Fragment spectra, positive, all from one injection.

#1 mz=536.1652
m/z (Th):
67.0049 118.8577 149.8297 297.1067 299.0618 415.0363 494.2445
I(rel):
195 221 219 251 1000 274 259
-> Likely siloxane background ion. A better scan would help confirm this. RT = 2.4 min CE 23.

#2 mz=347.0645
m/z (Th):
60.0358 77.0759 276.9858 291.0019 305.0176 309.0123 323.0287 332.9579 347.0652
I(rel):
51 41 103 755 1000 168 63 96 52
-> Precursor loses C3H6 to 305.0176, C4H8 to 291.0019. RT = 2.4 min CE 23.

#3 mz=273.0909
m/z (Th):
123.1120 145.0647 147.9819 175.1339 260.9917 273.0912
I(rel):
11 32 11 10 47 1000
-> Tentative composition C19H13O2+. A better scan would help confirm this. RT = 2.4 min CE 23.

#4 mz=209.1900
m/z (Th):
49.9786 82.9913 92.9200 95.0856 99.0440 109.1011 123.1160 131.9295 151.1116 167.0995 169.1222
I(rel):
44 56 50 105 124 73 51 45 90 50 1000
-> The ion is C14H25O+. A better scan would help confirm this. Some main peaks are unassigned, so the spectrum may be mixed. RT = 2.4 min CE 23.

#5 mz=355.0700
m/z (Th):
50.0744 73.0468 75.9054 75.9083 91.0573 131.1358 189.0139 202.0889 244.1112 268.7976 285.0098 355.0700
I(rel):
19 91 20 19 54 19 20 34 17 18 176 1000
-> Likely siloxane background ion. RT = 2.4 min CE 23.

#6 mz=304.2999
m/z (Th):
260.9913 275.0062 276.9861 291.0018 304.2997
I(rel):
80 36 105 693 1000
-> Tentative composition C21H38N+. RT = 2.4 min CE 23.

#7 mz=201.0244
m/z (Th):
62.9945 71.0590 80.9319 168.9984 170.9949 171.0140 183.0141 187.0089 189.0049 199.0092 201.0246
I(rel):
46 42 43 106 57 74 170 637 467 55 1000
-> Precursor loses H2O to 183.0141, CH2O to 171.0140, CH4O to 168.9984. RT = 2.4 min CE 23.

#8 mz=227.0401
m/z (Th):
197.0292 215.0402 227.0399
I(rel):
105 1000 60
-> Candidate ion formulas, none certain: C10H12ClN2S+ (score 0.52, explains 60%); C7H15O4S2+ (score 0.16, explains 66%). Top candidate: [M+H]+ of C10H11ClN2S. RT = 2.4 min CE 23.

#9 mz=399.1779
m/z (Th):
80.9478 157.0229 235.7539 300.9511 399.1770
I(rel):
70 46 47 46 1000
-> Tentative composition C21H28NaO6+. A better scan would help confirm this. RT = 2.4 min CE 23.

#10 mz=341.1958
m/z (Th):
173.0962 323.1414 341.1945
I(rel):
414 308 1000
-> Tentative composition C18H29O6+. This ion alone may not settle the call. RT = 2.4 min CE 23.
Assigned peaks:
- 173.0962 C12H13O+
- 341.1945 precursor

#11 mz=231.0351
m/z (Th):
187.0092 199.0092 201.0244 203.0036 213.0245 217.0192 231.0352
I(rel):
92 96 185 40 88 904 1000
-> Likely metal adduct ion. RT = 2.4 min CE 23.

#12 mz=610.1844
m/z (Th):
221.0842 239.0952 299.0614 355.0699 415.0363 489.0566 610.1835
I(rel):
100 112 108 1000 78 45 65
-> Likely siloxane background ion. RT = 2.4 min CE 23.

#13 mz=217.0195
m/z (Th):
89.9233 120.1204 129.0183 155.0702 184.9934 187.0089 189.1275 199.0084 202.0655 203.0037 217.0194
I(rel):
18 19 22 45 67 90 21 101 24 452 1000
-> Precursor loses H2O to 199.0084, CH2O to 187.0089, CH4O to 184.9934. Candidate ion formulas, none certain: C8H10ClN2OS+ (score 0.13, explains 47%). RT = 2.4 min CE 23.

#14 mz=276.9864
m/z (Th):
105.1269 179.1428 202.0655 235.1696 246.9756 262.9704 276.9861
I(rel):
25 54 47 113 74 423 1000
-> Likely inorganic or metal-containing ion. A better scan would help confirm this. The spectrum may be mixed. RT = 2.4 min CE 23.

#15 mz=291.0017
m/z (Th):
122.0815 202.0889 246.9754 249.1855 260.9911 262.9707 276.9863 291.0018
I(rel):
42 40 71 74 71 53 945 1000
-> Likely inorganic or metal-containing ion. A better scan would help confirm this. The spectrum may be mixed. RT = 2.5 min CE 23.

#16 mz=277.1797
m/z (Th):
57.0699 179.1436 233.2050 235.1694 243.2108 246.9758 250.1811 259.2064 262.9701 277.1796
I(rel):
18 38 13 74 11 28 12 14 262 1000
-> Tentative composition C17H25O3+. A better scan would help confirm this. RT = 2.5 min CE 23.

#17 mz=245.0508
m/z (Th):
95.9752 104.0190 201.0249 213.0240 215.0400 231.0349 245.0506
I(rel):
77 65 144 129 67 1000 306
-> Precursor loses CH4O to 213.0240. Candidate ion formulas, none certain: C10H14ClN2OS+ (score 0.60, explains 65%); C9H14N2O2PS+ (score 0.09, explains 79%). Top candidate: [M+H]+ of C10H13ClN2OS. Assuming C10H14ClN2OS+: fragments: 231.0349 C9H12ClN2OS+, 215.0400 C9H12ClN2S+, 213.0240 C9H10ClN2S+, 201.0249 C8H10ClN2S+. RT = 2.5 min CE 23.

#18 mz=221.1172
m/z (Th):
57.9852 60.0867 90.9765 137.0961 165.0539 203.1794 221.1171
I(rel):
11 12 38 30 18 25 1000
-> Tentative composition C13H17O3+. A better scan would help confirm this. RT = 2.5 min CE 23.

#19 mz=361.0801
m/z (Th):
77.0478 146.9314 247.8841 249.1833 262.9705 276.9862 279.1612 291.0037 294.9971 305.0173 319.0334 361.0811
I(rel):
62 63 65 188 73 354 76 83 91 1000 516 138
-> Likely metal adduct ion. RT = 2.5 min CE 23.

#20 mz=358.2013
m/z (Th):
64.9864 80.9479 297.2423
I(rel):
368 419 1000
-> Tentative composition C21H28NO4+. RT = 2.5 min CE 23.

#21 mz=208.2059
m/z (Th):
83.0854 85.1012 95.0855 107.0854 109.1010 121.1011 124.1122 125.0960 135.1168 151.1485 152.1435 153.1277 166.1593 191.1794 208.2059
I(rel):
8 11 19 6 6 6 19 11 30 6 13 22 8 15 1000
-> Likely formula C14H25N ([M+H]+, ion C14H26N+). RT = 2.5 min CE 23.
Chance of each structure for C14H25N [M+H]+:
- tetradec-7-enenitrile, CCCCCCC=CCCCCCC#N: 0.10
- none of these: 0.90
Assigned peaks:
- 83.0854 C6H11+
- 85.1012 C6H13+
- 95.0855 C7H11+
- 107.0854 C8H11+
- 109.1010 C8H13+ (C6H13N lost)
- 121.1011 C9H13+ (C5H13N lost)
- 124.1122 C8H14N+ (C6H12 lost)
- 135.1168 C10H15+ (C4H11N lost)
- 151.1485 C11H19+ (C3H7N lost)
- 152.1435 C10H18N+ (C4H8 lost)
- 166.1593 C11H20N+ (C3H6 lost)
- 191.1794 C14H23+ (NH3 lost)
- 208.2059 precursor

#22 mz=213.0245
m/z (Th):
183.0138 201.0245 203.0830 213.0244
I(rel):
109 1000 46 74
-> Precursor loses CH2O to 183.0138. Candidate ion formulas, none certain: C9H10ClN2S+ (score 0.46, explains 52%); C6H13O4S2+ (score 0.20, explains 62%). RT = 2.5 min CE 23.

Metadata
Sample origin: Homo sapiens
MS platform: Thermo Orbitrap Exploris 240
Time: 72 hours post infection
Strain: HFF-hTERT fibroblasts
Material: cultured fibroblast cells
Treatment: HCMV infection (TB40/E-GFP)
Run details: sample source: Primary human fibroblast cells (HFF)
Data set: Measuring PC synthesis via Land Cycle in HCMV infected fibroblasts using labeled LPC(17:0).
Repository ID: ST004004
